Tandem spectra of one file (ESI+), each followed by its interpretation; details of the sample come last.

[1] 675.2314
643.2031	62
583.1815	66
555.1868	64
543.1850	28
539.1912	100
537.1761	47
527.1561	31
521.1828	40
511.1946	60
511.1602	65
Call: Mass differences fit CH4O to 643.2031, C5H8O4 to 543.1850. Ranked ion formulas (unconfirmed): C33H39O15+ 0.24. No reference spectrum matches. tR 225 s.

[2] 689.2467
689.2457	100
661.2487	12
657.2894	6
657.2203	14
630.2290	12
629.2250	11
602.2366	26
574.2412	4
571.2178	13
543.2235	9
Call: Mass differences fit CO to 661.2487, CH4O to 657.2203, C2H4O2 to 629.2250. Ranked ion formulas (unconfirmed): C38H38N2NaO9+ 0.41; C34H41O15+ 0.20; C31H45O15S+ 0.10. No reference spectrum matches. tR 221 s.

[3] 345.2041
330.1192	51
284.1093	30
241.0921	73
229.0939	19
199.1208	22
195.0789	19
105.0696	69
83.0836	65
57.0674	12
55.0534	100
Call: Ion formula probably C19H30NaO4+. This scan alone may not settle the call. Much of the strong signal is not assigned to this ion. tR 229 s.

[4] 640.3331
523.2535	26	C27H39O10+ (C5H11NO2 lost)
463.2327	100	C25H35O8+ (C7H15NO4 lost)
447.2009	10	C24H31O8+ (C8H19NO4 lost)
347.1483	11	C19H23O6+
319.1533	12	C18H23O5+
277.1073	17	C15H17O5+
259.0967	11	C15H15O4+
231.1015	11	C14H15O3+
217.0850	8	C13H13O3+
143.0855	14	C11H11+
Call: C32H50NO12+; most likely C32H46O12 as [M+NH4]+. No structure assigned. tR 216 s.
Chance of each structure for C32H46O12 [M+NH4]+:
- thapsigargicin, CC=C(C)C(=O)OC1C(C)=C2C(C1OC(=O)CCCCC)C(C)(OC(C)=O)CC(OC(=O)CCC)C1(O)C2OC(=O)C1(C)O (0.49)
- none of these (0.51)

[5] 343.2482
343.2477	100	precursor
326.2386	4
325.2370	79	C19H33O4+ (H2O lost)
269.2109	45	C16H29O3+ (C3H6O2 lost)
251.2010	6	C16H27O2+ (C3H8O3 lost)
223.2057	5	C15H27O+ (C4H8O4 lost)
205.1948	6	C15H25+ (C4H10O5 lost)
135.1160	4	C10H15+
109.1008	5	C8H13+
95.0846	5	C7H11+
Call: C19H35O5+; most likely C19H34O5 as [M+H]+. No structure assigned. tR 225 s.
Chance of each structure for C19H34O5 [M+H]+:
- 2-(hydroxymethyl)-1,4-dioxacycloicosane-5,20-dione, O=C1CCCCCCCCCCCCCCC(=O)OC(CO)CO1 (0.15)
- 3-hydroxy-1,5-dioxacyclohenicosane-6,21-dione, O=C1CCCCCCCCCCCCCCC(=O)OCC(O)CO1 (0.05)
- none of these (0.80)

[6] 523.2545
277.1076	69	C15H17O5+
231.1009	67	C14H15O3+
217.0860	56	C13H13O3+
205.0861	40	C12H13O3+
199.0751	34	C13H11O2+
189.0905	100	C12H13O2+
161.0955	68	C11H13O+
143.0849	63	C11H11+
99.0802	52	C6H11O+
71.0849	48	C5H11+
Call: C27H39O10+; most likely C27H38O10 as [M+H]+. No structure assigned. tR 217 s.

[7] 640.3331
251.0900	33	C13H15O5+
231.1008	40	C14H15O3+
217.0851	29	C13H13O3+
213.0910	35	C14H13O2+
189.0901	100	C12H13O2+
161.0955	35	C11H13O+
143.0852	62	C11H11+
83.0489	53	C5H7O+
71.0854	38	C5H11+
43.0176	30	C2H3O+
Call: [M+NH4]+ of C32H46O12; a weak lead is thapsigargicin, CC=C(C)C(=O)OC1C(C)=C2C(C1OC(=O)CCCCC)C(C)(OC(C)=O)CC(OC(=O)CCC)C1(O)C2OC(=O)C1(C)O or something close to it. tR 216 s.
Chance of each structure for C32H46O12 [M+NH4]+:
- thapsigargicin, CC=C(C)C(=O)OC1C(C)=C2C(C1OC(=O)CCCCC)C(C)(OC(C)=O)CC(OC(=O)CCC)C1(O)C2OC(=O)C1(C)O (0.38)
- CC=C(C)C(=O)OC1C(C)=C2C(C1OC(=O)CCCC)C(C)(OC(C)=O)CC(OC(=O)C(C)CC)C1(O)C2OC(=O)C1(C)O (0.07)
- none of these (0.55)

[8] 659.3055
525.2150	38
355.1499	69
309.1463	41
231.1014	71	C14H15O3+
213.0910	78	C14H13O2+
189.0906	100	C12H13O2+
171.0790	52	C12H11O+
161.0965	35	C11H13O+
143.0843	48	C11H11+
71.0848	35	C5H11+
Call: C33H48NaO12+; most likely C33H48O12 as [M+Na]+. No structure assigned. This scan alone may not settle the call. tR 230 s.
Chance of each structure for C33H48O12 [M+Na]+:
- CC=C(C)C(=O)OC1C(C)=C2C(C1OC(=O)CCCCCC)C(C)(OC(C)=O)CC(OC(=O)CCC)C1(O)C2OC(=O)C1(C)O (in silico) (0.08)
- CC=C(C)C(=O)OC1C(C)=C2C(C1OC(=O)CCCCCCC)C(C)(OC(C)=O)CC(OC(=O)CC)C1(O)C2OC(=O)C1(C)O (0.06)
- CC=C(C)C(=O)OC1C(C)=C2C(C1OC(=O)CCCCC)C(C)(OC(C)=O)CC(OC(=O)CCC)C1(O)C2OC2OCOC21C (0.04)
- none of these (0.82)

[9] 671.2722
671.2700	79	precursor
653.2598	28	C36H37N4O8+ (H2O lost)
643.2681	8
639.2449	15	C35H35N4O8+ (CH4O lost)
627.2813	100	C35H39N4O7+ (CO2 lost)
609.2694	11	C35H37N4O6+ (CH2O3 lost)
595.2541	45	C34H35N4O6+ (C2H4O3 lost)
567.2602	12
539.2628	14
535.2329	12
Call: Ion formula probably C36H39N4O9+. Likely class: Tetrapyrroles and derivatives. tR 231 s.

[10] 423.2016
405.2408	7
405.1917	12	C22H29O7+ (H2O lost)
289.1065	7	C16H17O5+ (C6H14O3 lost)
279.1201	5	C15H19O5+ (C7H12O3 lost)
261.1096	6	C15H17O4+ (C7H14O4 lost)
215.1272	63	C11H19O4+
209.0798	26	C11H13O4+
187.1322	100	C10H19O3+
99.0804	77	C6H11O+
43.0534	6	C3H7+
Call: Ion formula probably C22H31O8+. This scan alone may not settle the call. tR 226 s.

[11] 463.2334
251.0918	40	C13H15O5+
213.0901	32	C14H13O2+
205.0853	32	C12H13O3+
189.0904	100	C12H13O2+
171.0802	32	C12H11O+
161.0957	34	C11H13O+
143.0846	75	C11H11+
99.0798	35	C6H11O+
71.0850	36	C5H11+
43.0173	37	C2H3O+
Call: Ion formula probably C25H35O8+. This scan alone may not settle the call. tR 216 s.

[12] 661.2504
602.2331	10
601.2294	58	C32H33N4O8+ (C2H4O2 lost)
575.2437	10
574.2428	100	C33H36NO8+ (CHN3O2 lost)
526.2175	9
525.2131	33
513.1767	24
501.2137	27
469.1873	33
442.1995	10
Call: Ion formula probably C34H37N4O10+. tR 224 s.

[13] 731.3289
731.3292	100	precursor
700.3035	2
699.3030	8	C38H43N4O9+ (CH4O lost)
699.2678	2
667.2764	7	C37H39N4O8+ (C2H8O2 lost)
635.2513	11	C36H35N4O7+ (C3H12O3 lost)
551.2604	1
389.2059	1	C21H29N2O5+
388.7037	1
388.2024	2
Call: C39H47N4O10+; most likely C39H46N4O10 as [M+H]+. No structure assigned. tR 223 s.

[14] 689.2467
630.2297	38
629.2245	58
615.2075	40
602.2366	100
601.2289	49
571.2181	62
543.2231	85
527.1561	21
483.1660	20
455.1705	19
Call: Mass differences fit C2H4O2 to 629.2245. Ranked ion formulas (unconfirmed): C34H41O15+ 0.21; C38H38N2NaO9+ 0.14. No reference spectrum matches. tR 219 s.

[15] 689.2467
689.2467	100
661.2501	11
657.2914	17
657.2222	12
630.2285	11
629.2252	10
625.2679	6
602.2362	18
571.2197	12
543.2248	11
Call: Mass differences fit CO to 661.2501, CH4O to 657.2222, C2H4O2 to 629.2252. Formula: undetermined. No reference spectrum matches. tR 222 s.

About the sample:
Source: Thapsia garganica
Preparation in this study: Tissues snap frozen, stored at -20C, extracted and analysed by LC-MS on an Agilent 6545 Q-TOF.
Data set: Thapsia Chemical Defense
Tags: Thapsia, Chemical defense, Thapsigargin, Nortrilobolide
